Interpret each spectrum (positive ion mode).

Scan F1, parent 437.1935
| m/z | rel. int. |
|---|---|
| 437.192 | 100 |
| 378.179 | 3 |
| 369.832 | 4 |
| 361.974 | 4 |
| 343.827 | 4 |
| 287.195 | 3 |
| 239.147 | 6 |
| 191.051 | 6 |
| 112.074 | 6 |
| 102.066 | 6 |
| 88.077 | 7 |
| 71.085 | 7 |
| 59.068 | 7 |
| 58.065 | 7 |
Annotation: Tentative composition C24H30NaO6+. This scan alone may not settle the call. Elutes at 291 s.

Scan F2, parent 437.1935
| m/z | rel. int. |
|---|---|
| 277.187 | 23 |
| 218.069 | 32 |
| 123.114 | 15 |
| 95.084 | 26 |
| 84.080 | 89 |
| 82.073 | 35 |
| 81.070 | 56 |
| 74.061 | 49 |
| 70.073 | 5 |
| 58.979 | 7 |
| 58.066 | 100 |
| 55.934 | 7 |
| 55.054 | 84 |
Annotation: By mass alone: 84.080 C5H10N+, 81.070 C6H9+, 74.061 C3H8NO+, 58.066 C3H8N+, 55.054 C4H7+. Commonly read as 84.080 (lysine or pipecolate immonium), though other structures fit. Elutes at 287 s.

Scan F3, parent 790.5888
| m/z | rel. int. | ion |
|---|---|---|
| 472.279 | 9 |  |
| 408.323 | 11 | C25H44O4+• |
| 198.039 | 14 |  |
| 184.073 | 9 |  |
| 167.116 | 9 |  |
| 133.087 | 38 | C6H13O3+ |
| 116.059 | 12 |  |
| 109.029 | 11 | C6H5O2+ |
| 89.059 | 100 | C4H9O2+ |
| 87.044 | 13 | C4H7O2+ |
| 84.055 | 11 |  |
| 77.023 | 11 | C2H5O3+ |
| 73.027 | 9 |  |
| 71.086 | 13 | C5H11+ |
Annotation: Tentative composition C39H84NO14+. Elutes at 299 s.

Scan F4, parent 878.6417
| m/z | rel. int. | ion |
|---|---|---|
| 467.203 | 5 |  |
| 462.330 | 2 |  |
| 353.214 | 3 |  |
| 225.105 | 9 |  |
| 179.119 | 2 |  |
| 177.111 | 7 |  |
| 135.101 | 10 | C6H15O3+ |
| 134.088 | 6 |  |
| 133.085 | 69 | C6H13O3+ |
| 131.073 | 6 |  |
| 89.060 | 100 | C4H9O2+ |
| 87.044 | 20 | C4H7O2+ |
| 73.065 | 8 | C4H9O+ |
| 72.080 | 6 |  |
Annotation: Tentative composition C43H92NO16+. Elutes at 290 s.
Candidates for C43H88O16 [M+NH4]+, with the chance of each: CCCCCCCCCCCCCOCCOCCOCCOCCOCCOCCOCCOCCOCCOCCOCCOCCOCCOCCOCCO (0.34); something else (0.66)

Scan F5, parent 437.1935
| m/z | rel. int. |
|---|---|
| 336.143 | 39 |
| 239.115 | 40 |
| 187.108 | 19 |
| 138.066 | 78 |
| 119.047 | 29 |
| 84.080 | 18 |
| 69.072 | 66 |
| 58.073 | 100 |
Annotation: By mass alone: 138.066 C6H8N3O+, 84.080 C5H10N+. Commonly read as 84.080 (lysine or pipecolate immonium), though other structures fit. Elutes at 294 s.

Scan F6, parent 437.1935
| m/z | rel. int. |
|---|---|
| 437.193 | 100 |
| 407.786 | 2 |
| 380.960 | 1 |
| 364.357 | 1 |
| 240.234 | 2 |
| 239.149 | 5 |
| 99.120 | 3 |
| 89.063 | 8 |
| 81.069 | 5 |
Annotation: Tentative composition C24H30NaO6+. This scan alone may not settle the call. Elutes at 285 s.

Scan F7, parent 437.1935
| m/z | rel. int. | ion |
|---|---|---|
| 437.193 | 57 | C24H30NaO6+ (precursor) |
| 385.772 | 69 |  |
| 123.116 | 100 | C9H15+ |
| 95.083 | 44 |  |
| 91.054 | 68 | C7H7+ |
| 89.060 | 69 |  |
| 87.044 | 25 | C4H7O2+ |
| 85.100 | 58 |  |
| 85.078 | 69 |  |
| 79.054 | 61 | C6H7+ |
| 73.027 | 53 | C3H5O2+ |
| 71.086 | 95 | C5H11+ |
| 58.065 | 82 |  |
| 57.053 | 33 |  |
Annotation: Tentative composition C24H30NaO6+. This scan alone may not settle the call. Elutes at 287 s.
Candidates for C24H30O6 [M+Na]+, with the chance of each: Eplerenone, COC(=O)C1CC2=CC(=O)CCC2(C)C23OC2CC2(C)C(CCC24CCC(=O)O4)C13 (0.13); something else (0.87)

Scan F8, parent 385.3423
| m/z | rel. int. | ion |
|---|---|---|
| 157.143 | 17 |  |
| 156.139 | 100 | C9H18NO+ |
| 139.112 | 19 | C9H15O+ |
| 97.101 | 47 | C7H13+ |
| 95.084 | 17 |  |
| 93.070 | 29 | C7H9+ |
| 85.100 | 20 |  |
| 72.088 | 15 |  |
| 71.086 | 18 | C5H11+ |
| 69.071 | 65 | C5H9+ |
| 67.054 | 29 | C5H7+ |
| 59.061 | 17 | C2H7N2+ |
| 57.070 | 51 | C4H9+ |
| 55.054 | 14 | C4H7+ |
Annotation: Tentative composition C22H45N2O3+. This scan alone may not settle the call. Elutes at 297 s.

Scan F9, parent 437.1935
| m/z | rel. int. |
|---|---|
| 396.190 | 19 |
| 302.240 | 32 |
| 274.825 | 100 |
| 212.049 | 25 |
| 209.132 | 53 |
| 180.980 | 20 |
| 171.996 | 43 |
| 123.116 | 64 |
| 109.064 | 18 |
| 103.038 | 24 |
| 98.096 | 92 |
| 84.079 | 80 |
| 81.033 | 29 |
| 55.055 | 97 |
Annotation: Tentative composition C24H30NaO6+. This scan alone may not settle the call. Elutes at 292 s.

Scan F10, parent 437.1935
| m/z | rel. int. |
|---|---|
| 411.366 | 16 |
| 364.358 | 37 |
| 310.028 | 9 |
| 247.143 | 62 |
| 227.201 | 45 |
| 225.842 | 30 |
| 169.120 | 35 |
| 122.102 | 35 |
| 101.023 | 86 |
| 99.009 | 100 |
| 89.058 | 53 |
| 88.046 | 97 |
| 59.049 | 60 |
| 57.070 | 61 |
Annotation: Tentative composition C24H30NaO6+. This scan alone may not settle the call. Elutes at 300 s.

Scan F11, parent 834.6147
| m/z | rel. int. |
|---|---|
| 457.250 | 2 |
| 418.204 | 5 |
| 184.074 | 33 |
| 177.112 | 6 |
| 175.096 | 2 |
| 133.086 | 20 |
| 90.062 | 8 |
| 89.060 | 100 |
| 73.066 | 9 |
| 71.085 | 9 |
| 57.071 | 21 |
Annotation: By mass alone: 133.086 C6H13O3+, 89.060 C4H9O2+, 73.066 C4H9O+, 71.085 C5H11+, 57.071 C4H9+. Commonly read as 133.086 (polyethylene glycol unit), 89.060 (polyethylene glycol unit), though other structures fit. Elutes at 293 s.

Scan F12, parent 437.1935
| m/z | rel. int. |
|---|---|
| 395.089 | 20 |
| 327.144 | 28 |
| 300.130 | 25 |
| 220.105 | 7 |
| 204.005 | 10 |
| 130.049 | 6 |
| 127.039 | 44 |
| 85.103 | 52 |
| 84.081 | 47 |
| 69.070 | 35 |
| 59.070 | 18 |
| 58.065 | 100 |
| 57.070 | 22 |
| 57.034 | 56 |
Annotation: By mass alone: 130.049 C5H8NO3+, 84.081 C5H10N+, 69.070 C5H9+, 58.065 C3H8N+, 57.070 C4H9+, 57.034 C3H5O+. Commonly read as 84.081 (lysine or pipecolate immonium), though other structures fit. Elutes at 286 s.

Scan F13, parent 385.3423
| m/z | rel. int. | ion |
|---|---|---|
| 352.230 | 16 |  |
| 248.041 | 16 |  |
| 159.113 | 12 | C7H15N2O2+ |
| 88.076 | 16 | C4H10NO+ |
| 83.052 | 14 |  |
| 79.053 | 26 |  |
| 73.063 | 11 |  |
| 71.085 | 16 | C5H11+ |
| 70.065 | 13 | C4H8N+ |
| 69.070 | 86 | C5H9+ |
| 59.051 | 22 |  |
| 57.070 | 100 | C4H9+ |
| 55.018 | 16 | C3H3O+ |
| 53.039 | 27 | C4H5+ |
Annotation: Tentative composition C22H45N2O3+. Elutes at 298 s.

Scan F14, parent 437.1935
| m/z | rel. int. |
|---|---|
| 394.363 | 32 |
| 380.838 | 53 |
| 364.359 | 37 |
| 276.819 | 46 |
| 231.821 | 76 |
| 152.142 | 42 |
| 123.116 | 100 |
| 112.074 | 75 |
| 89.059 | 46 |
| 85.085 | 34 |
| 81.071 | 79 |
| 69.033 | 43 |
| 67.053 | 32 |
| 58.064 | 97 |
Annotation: Tentative composition C24H30NaO6+. This scan alone may not settle the call. Elutes at 291 s.

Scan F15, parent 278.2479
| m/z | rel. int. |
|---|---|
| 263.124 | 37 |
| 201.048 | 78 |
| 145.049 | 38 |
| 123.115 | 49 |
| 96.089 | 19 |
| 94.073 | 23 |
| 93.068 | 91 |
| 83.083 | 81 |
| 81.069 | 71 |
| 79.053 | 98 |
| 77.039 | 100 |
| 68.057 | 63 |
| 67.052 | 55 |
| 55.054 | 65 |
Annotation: Tentative composition C18H32NO+. Much of the strong signal is not assigned to this ion. Elutes at 302 s.

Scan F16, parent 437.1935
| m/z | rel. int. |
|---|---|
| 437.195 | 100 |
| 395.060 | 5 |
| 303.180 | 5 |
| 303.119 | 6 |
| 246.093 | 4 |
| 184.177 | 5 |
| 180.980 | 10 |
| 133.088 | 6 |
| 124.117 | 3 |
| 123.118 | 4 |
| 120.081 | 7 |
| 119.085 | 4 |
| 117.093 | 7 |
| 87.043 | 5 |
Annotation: By mass alone: 120.081 C8H10N+, 119.085 C9H11+. Commonly read as 120.081 (phenylalanine immonium), though other structures fit. Elutes at 292 s.

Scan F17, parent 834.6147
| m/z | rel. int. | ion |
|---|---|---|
| 834.613 | 100 | C41H88NO15+ (precursor) |
| 771.887 | 4 |  |
| 742.863 | 4 |  |
| 636.384 | 10 | C27H58NO15+ |
| 635.384 | 42 | C28H59O15+ |
| 592.363 | 5 |  |
| 474.152 | 4 |  |
| 309.189 | 6 |  |
| 239.148 | 12 | C10H23O6+ |
| 184.074 | 8 | C9H12O4+• |
| 177.111 | 12 |  |
| 133.086 | 22 | C6H13O3+ |
| 89.060 | 26 | C4H9O2+ |
| 73.028 | 7 | C3H5O2+ |
Annotation: Tentative composition C41H88NO15+. This scan alone may not settle the call. Elutes at 296 s.

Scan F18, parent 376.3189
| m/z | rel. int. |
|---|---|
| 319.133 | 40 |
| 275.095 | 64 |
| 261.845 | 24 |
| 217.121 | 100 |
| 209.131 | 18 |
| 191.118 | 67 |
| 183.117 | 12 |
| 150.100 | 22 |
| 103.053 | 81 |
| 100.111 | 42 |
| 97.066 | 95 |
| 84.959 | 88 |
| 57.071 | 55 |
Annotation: By mass alone: 103.053 C8H7+, 97.066 C6H9O+, 57.071 C4H9+. Elutes at 301 s.

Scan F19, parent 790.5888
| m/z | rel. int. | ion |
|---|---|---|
| 790.587 | 100 | C39H84NO14+ (precursor) |
| 744.475 | 11 |  |
| 604.826 | 6 |  |
| 593.368 | 7 |  |
| 592.359 | 20 |  |
| 591.358 | 57 | C26H55O14+ |
| 397.243 | 7 | C18H37O9+ |
| 178.114 | 8 |  |
| 177.113 | 43 | C8H17O4+ |
| 133.086 | 18 | C6H13O3+ |
| 116.078 | 8 |  |
| 91.075 | 9 | C4H11O2+ |
| 89.059 | 22 | C4H9O2+ |
| 87.044 | 13 | C4H7O2+ |
Annotation: Ion C39H84NO14+, likely [M+NH4]+ of C39H80O14; structure open. Class: Organooxygen compounds. This scan alone may not settle the call. Elutes at 299 s.
Candidates for C39H80O14 [M+NH4]+, with the chance of each: CCCCCCCCCCCCCOCCOCCOCCOCCOCCOCCOCCOCCOCCOCCOCCOCCOCCO (0.22); CCCCCCCCCCCC(C)OCCOCCOCCOCCOCCOCCOCCOCCOCCOCCOCCOCCOCCO (in silico) (0.03); CC(C)CCCCCCCCCCOCCOCCOCCOCCOCCOCCOCCOCCOCCOCCOCCOCCOCCO (0.03); something else (0.72)

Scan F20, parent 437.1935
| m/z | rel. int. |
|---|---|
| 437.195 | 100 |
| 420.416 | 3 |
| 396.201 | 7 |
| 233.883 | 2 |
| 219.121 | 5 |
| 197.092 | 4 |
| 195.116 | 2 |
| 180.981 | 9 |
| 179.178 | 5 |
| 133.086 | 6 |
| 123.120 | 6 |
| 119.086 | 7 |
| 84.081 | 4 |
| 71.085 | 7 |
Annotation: By mass alone: 133.086 C6H13O3+, 119.086 C9H11+, 84.081 C5H10N+, 71.085 C5H11+. Commonly read as 133.086 (polyethylene glycol unit), 84.081 (lysine or pipecolate immonium), though other structures fit. Elutes at 293 s.

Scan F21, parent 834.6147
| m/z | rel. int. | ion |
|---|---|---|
| 834.618 | 100 | C41H88NO15+ (precursor) |
| 829.550 | 7 |  |
| 820.057 | 8 |  |
| 813.894 | 8 |  |
| 769.300 | 11 |  |
| 672.376 | 11 |  |
| 636.383 | 11 | C27H58NO15+ |
| 635.384 | 44 | C28H59O15+ |
| 265.166 | 19 | C12H25O6+ |
| 211.142 | 9 |  |
| 184.074 | 11 | C9H12O4+• |
| 133.084 | 53 |  |
| 89.060 | 62 | C4H9O2+ |
| 87.043 | 13 | C4H7O2+ |
Annotation: Ion C41H88NO15+, likely [M+NH4]+ of C41H84O15; structure open. This scan alone may not settle the call. Elutes at 292 s.
Candidates for C41H84O15 [M+NH4]+, with the chance of each: CCCCCCCCCCCCCOCCOCCOCCOCCOCCOCCOCCOCCOCCOCCOCCOCCOCCOCCO (0.22); CC(C)CCCCCCCCCCOCCOCCOCCOCCOCCOCCOCCOCCOCCOCCOCCOCCOCCOCCO (0.05); something else (0.73)

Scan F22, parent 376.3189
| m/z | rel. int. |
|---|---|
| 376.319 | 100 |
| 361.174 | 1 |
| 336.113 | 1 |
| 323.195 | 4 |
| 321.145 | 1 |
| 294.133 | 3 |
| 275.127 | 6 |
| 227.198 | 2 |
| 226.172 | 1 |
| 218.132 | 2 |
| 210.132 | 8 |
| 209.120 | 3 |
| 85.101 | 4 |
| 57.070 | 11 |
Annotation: By mass alone: 85.101 C6H13+, 57.070 C4H9+. Elutes at 295 s.

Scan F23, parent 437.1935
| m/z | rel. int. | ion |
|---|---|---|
| 437.194 | 100 | C24H30NaO6+ (precursor) |
| 420.324 | 4 |  |
| 381.833 | 6 |  |
| 263.198 | 5 |  |
| 226.252 | 4 |  |
| 200.118 | 3 | C12H17NaO+• |
| 180.979 | 5 |  |
| 140.143 | 5 |  |
| 135.080 | 7 | C9H11O+ |
| 129.054 | 3 | C6H9O3+ |
| 123.117 | 13 | C9H15+ |
| 87.044 | 8 | C4H7O2+ |
| 71.085 | 14 | C5H11+ |
| 58.065 | 5 |  |
Annotation: Tentative composition C24H30NaO6+. This scan alone may not settle the call. Elutes at 287 s.
Candidates for C24H30O6 [M+Na]+, with the chance of each: Eplerenone, COC(=O)C1CC2=CC(=O)CCC2(C)C23OC2CC2(C)C(CCC24CCC(=O)O4)C13 (0.13); something else (0.87)

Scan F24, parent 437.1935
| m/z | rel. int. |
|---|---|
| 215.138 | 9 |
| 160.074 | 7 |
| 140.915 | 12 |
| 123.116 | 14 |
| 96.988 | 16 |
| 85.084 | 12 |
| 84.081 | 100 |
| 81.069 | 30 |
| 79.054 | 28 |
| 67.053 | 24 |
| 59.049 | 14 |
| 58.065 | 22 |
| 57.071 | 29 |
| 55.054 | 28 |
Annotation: By mass alone: 84.081 C5H10N+, 79.054 C6H7+, 59.049 C3H7O+, 58.065 C3H8N+, 57.071 C4H9+, 55.054 C4H7+. Commonly read as 84.081 (lysine or pipecolate immonium), though other structures fit. Elutes at 289 s.

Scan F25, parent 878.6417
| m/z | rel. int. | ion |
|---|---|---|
| 731.438 | 2 |  |
| 555.287 | 2 |  |
| 517.395 | 2 |  |
| 368.265 | 4 |  |
| 208.124 | 14 | C16H16+• |
| 184.074 | 11 | C9H12O4+• |
| 178.120 | 3 |  |
| 177.111 | 3 |  |
| 155.081 | 5 |  |
| 133.086 | 22 | C6H13O3+ |
| 118.084 | 7 |  |
| 89.060 | 100 | C4H9O2+ |
| 87.044 | 4 | C4H7O2+ |
Annotation: Tentative composition C43H92NO16+. Elutes at 290 s.
Candidates for C43H88O16 [M+NH4]+, with the chance of each: CCCCCCCCCCCCCOCCOCCOCCOCCOCCOCCOCCOCCOCCOCCOCCOCCOCCOCCOCCO (0.34); something else (0.66)

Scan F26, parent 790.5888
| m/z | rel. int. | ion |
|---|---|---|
| 184.075 | 3 |  |
| 177.112 | 8 | C8H17O4+ |
| 135.088 | 3 |  |
| 134.089 | 5 |  |
| 133.086 | 58 | C6H13O3+ |
| 131.071 | 3 |  |
| 117.092 | 3 |  |
| 113.058 | 3 |  |
| 91.064 | 3 |  |
| 90.063 | 5 |  |
| 89.060 | 100 | C4H9O2+ |
| 87.044 | 18 | C4H7O2+ |
| 73.030 | 2 |  |
| 57.071 | 2 |  |
Annotation: Tentative composition C39H84NO14+. Elutes at 298 s.
Candidates for C39H80O14 [M+NH4]+, with the chance of each: CCCCCCCCCCCCCOCCOCCOCCOCCOCCOCCOCCOCCOCCOCCOCCOCCOCCO (0.47); something else (0.53)

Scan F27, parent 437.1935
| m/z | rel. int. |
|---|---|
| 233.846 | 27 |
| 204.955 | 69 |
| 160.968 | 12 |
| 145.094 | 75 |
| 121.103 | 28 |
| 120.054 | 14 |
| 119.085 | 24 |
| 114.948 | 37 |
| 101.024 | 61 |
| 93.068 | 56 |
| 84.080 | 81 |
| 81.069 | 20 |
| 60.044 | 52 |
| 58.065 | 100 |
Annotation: By mass alone: 119.085 C9H11+, 101.024 C4H5O3+, 60.044 C2H6NO+, 58.065 C3H8N+. Elutes at 286 s.

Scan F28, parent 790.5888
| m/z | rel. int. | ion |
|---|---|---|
| 790.589 | 100 | C39H84NO14+ (precursor) |
| 773.560 | 9 | C39H81O14+ (loss of NH3) |
| 593.361 | 11 |  |
| 592.359 | 18 |  |
| 591.361 | 45 | C26H55O14+ |
| 547.333 | 7 | C24H51O13+ |
| 353.219 | 5 | C16H33O8+ |
| 285.244 | 7 | C20H31N+• |
| 184.071 | 8 |  |
| 177.113 | 33 | C8H17O4+ |
| 133.085 | 56 | C6H13O3+ |
| 89.060 | 39 | C4H9O2+ |
| 87.044 | 7 | C4H7O2+ |
| 59.048 | 6 |  |
Annotation: Ion C39H84NO14+, likely [M+NH4]+ of C39H80O14; structure open. Class: Organooxygen compounds. Elutes at 297 s.
Candidates for C39H80O14 [M+NH4]+, with the chance of each: CCCCCCCCCCCCCOCCOCCOCCOCCOCCOCCOCCOCCOCCOCCOCCOCCOCCO (0.30); CCCCCCCCCCCC(C)OCCOCCOCCOCCOCCOCCOCCOCCOCCOCCOCCOCCOCCO (in silico) (0.04); CC(C)CCCCCCCCCCOCCOCCOCCOCCOCCOCCOCCOCCOCCOCCOCCOCCOCCO (0.04); something else (0.62)

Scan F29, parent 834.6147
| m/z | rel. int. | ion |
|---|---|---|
| 834.615 | 100 | C41H88NO15+ (precursor) |
| 818.580 | 4 | C40H84NO15+ (loss of CH4) |
| 817.584 | 12 |  |
| 636.392 | 10 |  |
| 635.385 | 25 | C28H59O15+ |
| 591.353 | 7 |  |
| 221.138 | 11 | C10H21O5+ |
| 177.112 | 18 | C8H17O4+ |
| 175.096 | 5 | C8H15O4+ |
| 134.088 | 5 |  |
| 133.087 | 19 | C6H13O3+ |
| 89.060 | 25 | C4H9O2+ |
| 87.043 | 7 |  |
| 67.053 | 6 |  |
Annotation: Ion C41H88NO15+, likely [M+NH4]+ of C41H84O15; structure open. This scan alone may not settle the call. Elutes at 294 s.
Candidates for C41H84O15 [M+NH4]+, with the chance of each: CCCCCCCCCCCCCOCCOCCOCCOCCOCCOCCOCCOCCOCCOCCOCCOCCOCCOCCO (0.22); CC(C)CCCCCCCCCCOCCOCCOCCOCCOCCOCCOCCOCCOCCOCCOCCOCCOCCOCCO (0.05); something else (0.73)

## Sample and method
Organism or sample type: Tunicata
Instrument: 6545 Q-TOF LC/MS
Study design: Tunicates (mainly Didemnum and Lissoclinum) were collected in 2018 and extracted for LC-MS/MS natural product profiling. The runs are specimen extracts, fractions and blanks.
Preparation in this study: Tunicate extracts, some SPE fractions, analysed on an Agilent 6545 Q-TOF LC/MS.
Run details: material: tunicate; method: Agilent 6545 Q-TOF LC/MS
Data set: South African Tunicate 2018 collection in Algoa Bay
